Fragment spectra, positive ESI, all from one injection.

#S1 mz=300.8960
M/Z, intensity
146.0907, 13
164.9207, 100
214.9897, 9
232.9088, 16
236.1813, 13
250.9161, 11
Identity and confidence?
Likely inorganic or metal-containing ion. Observed at 20.9 min. Collision energy 25.

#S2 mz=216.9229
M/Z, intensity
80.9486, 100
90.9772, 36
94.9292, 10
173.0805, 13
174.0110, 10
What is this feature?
Likely inorganic or metal-containing ion. The spectrum may be mixed. Observed at 20.9 min. Collision energy 25.

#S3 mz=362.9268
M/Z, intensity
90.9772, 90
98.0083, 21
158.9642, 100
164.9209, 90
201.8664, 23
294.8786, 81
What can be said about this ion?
Likely inorganic or metal-containing ion. Observed at 20.9 min. Collision energy 25.

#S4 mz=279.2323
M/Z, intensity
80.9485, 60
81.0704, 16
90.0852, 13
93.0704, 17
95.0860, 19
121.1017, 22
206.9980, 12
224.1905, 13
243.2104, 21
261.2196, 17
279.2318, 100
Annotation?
Ion formula C18H31O2+; adduct and structure open. A better scan would help confirm this. Observed at 20.9 min. Collision energy 25.

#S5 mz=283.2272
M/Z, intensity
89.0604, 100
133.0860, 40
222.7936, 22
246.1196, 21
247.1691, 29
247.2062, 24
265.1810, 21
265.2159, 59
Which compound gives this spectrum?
Ion C17H31O3+, likely [M+H]+ of C17H30O3; structure open. A better scan would help confirm this. The spectrum may be mixed. Observed at 20.9 min. Collision energy 25.
Peak formulas, by exact mass: 247.2062 C17H27O+

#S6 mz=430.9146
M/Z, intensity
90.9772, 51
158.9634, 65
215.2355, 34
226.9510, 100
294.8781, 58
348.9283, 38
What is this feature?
Likely inorganic or metal-containing ion. Observed at 21.0 min. Collision energy 25.

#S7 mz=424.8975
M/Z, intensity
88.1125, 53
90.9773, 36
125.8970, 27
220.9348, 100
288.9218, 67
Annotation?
Likely inorganic or metal-containing ion. The spectrum may be mixed. Observed at 21.0 min. Collision energy 25.

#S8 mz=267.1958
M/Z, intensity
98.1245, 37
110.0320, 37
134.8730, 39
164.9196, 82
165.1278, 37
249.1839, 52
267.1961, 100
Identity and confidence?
Best ion formula, uncertain: C16H27O3+. A better scan would help confirm this. Observed at 21.0 min. Collision energy 25.

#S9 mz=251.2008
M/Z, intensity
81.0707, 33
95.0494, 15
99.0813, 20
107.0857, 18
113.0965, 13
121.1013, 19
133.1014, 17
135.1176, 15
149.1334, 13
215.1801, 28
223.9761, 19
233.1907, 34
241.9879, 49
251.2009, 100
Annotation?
Ion formula C16H27O2+; adduct and structure open. Observed at 21.0 min. Collision energy 25.
Peak formulas, by exact mass: 81.0707 C6H9+; 95.0494 C6H7O+; 99.0813 C6H11O+; 107.0857 C8H11+; 113.0965 C7H13O+; 121.1013 C9H13+; 133.1014 C10H13+; 135.1176 C10H15+; 149.1334 C11H17+; 215.1801 C16H23+; 233.1907 C16H25O+; 251.2009 C16H27O2+ precursor

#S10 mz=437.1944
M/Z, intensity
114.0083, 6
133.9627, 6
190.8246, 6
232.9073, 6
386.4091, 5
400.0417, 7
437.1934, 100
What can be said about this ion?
Best ion formula, uncertain: C24H30NaO6+. Another ion of the same compound would help confirm this. Observed at 21.0 min. Collision energy 25.

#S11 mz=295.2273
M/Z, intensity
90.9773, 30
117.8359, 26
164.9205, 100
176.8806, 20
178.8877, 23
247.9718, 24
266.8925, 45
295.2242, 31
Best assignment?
Best ion formula, uncertain: C18H31O3+. A better scan would help confirm this. Much of the strong signal is not assigned to this ion. The spectrum may be mixed. Observed at 21.0 min. Collision energy 25.

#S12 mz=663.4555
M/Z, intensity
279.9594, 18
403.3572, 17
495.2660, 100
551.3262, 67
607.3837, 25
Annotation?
Best ion formula, uncertain: C42H64O4P+. A better scan would help confirm this. Observed at 21.0 min. Collision energy 25.

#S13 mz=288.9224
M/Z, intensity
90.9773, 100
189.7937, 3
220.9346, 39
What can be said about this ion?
Likely inorganic or metal-containing ion. A better scan would help confirm this. Observed at 21.0 min. Collision energy 25.

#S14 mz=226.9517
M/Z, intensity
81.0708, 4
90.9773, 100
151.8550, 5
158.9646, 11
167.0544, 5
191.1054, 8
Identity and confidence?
Likely salt cluster ion: C3HO4F3Na3+. Observed at 21.0 min. Collision energy 25.

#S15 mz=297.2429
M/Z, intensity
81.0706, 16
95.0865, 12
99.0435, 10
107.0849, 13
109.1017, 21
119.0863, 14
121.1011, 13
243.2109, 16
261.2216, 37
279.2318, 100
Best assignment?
Ion formula C18H33O3+; adduct and structure open. Observed at 21.0 min. Collision energy 25.

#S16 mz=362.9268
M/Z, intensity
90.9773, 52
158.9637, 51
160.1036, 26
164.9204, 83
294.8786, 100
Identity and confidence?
Likely inorganic or metal-containing ion. Observed at 21.0 min. Collision energy 25.

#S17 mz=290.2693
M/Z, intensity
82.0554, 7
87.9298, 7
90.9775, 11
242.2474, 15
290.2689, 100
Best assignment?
Best ion formula, uncertain: C16H36NO3+. Observed at 21.0 min. Collision energy 25.

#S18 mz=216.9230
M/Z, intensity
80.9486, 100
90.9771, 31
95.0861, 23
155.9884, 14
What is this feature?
Likely inorganic or metal-containing ion. The spectrum may be mixed. Observed at 21.1 min. Collision energy 25.

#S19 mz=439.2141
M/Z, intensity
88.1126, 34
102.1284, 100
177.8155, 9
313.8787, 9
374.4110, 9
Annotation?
Low-mass fragments fit 102.1284 C6H16N+, 88.1126 C5H14N+. No formula scored well. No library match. Observed at 21.1 min. Collision energy 25.

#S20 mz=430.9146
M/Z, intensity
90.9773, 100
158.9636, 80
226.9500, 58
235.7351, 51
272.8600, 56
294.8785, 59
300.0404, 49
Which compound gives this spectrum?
Likely inorganic or metal-containing ion. Observed at 21.1 min. Collision energy 25.

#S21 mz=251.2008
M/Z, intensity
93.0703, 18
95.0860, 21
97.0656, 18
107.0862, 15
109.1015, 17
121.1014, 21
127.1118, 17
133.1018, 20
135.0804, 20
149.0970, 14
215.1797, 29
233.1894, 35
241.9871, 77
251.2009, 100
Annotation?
Ion formula C16H27O2+; adduct and structure open. Observed at 21.1 min. Collision energy 25.
Peak formulas, by exact mass: 93.0703 C7H9+; 95.0860 C7H11+; 97.0656 C6H9O+; 107.0862 C8H11+; 109.1015 C8H13+; 121.1014 C9H13+; 127.1118 C8H15O+; 133.1018 C10H13+; 135.0804 C9H11O+; 149.0970 C10H13O+; 215.1797 C16H23+; 251.2009 C16H27O2+ precursor

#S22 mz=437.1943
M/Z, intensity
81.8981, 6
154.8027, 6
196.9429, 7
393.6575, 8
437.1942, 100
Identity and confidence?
Best ion formula, uncertain: C24H30NaO6+. Another ion of the same compound would help confirm this. Observed at 21.1 min. Collision energy 25.

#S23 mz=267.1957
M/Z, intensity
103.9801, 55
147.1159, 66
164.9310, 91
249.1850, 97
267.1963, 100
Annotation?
Best ion formula, uncertain: C16H27O3+. Observed at 21.1 min. Collision energy 25.

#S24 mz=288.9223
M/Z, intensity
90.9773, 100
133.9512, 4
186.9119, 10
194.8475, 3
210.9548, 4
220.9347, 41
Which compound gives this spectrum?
Likely inorganic or metal-containing ion. Observed at 21.1 min. Collision energy 25.

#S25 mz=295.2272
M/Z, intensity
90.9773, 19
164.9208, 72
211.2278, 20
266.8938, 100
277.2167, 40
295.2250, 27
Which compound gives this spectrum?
Best ion formula, uncertain: C18H31O3+. A better scan would help confirm this. Much of the strong signal is not assigned to this ion. The spectrum may be mixed. Observed at 21.1 min. Collision energy 25.

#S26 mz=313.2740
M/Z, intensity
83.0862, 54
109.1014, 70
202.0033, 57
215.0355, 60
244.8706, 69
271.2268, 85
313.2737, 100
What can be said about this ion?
Best ion formula, uncertain: C19H37O3+. The spectrum may be mixed. Observed at 21.1 min. Collision energy 25.

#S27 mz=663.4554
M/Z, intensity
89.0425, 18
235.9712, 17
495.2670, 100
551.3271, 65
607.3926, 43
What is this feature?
[M+H]+ of C42H63O4P; best candidate, uncertain: Tris(2,4-di-tert-butylphenyl)phosphate, CC(C)(C)c1ccc(OP(=O)(Oc2ccc(C(C)(C)C)cc2C(C)(C)C)Oc2ccc(C(C)(C)C)cc2C(C)(C)C)c(C(C)(C)C)c1. Observed at 21.1 min. Collision energy 25.
Chance of each structure for C42H63O4P [M+H]+: Tris(2,4-di-tert-butylphenyl)phosphate, CC(C)(C)c1ccc(OP(=O)(Oc2ccc(C(C)(C)C)cc2C(C)(C)C)Oc2ccc(C(C)(C)C)cc2C(C)(C)C)c(C(C)(C)C)c1 67%; other 33%
Peak formulas, by exact mass: 495.2670 C30H40O4P+; 607.3926 C38H56O4P+

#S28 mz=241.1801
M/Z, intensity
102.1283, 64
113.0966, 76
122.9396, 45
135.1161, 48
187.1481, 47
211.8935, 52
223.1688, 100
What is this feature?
Ion formula C14H25O3+; adduct and structure open. A better scan would help confirm this. Observed at 21.1 min. Collision energy 25.

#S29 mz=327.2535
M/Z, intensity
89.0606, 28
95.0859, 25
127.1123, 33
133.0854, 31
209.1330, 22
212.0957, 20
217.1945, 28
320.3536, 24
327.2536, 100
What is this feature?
Ion formula C19H35O4+; adduct and structure open. A better scan would help confirm this. Observed at 21.1 min. Collision energy 25.

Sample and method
Organism: Homo sapiens
Instrument: Thermo Q Exactive Orbitrap
Sample: blank or medium control
Method: positive ion mode
Extract: methanol-chloroform lipid extraction
Material: renal cancer cells
Genotype: control shRNA (shNC)
Strain: RCC4
Medium: DMEM with 10% fetal bovine serum
Data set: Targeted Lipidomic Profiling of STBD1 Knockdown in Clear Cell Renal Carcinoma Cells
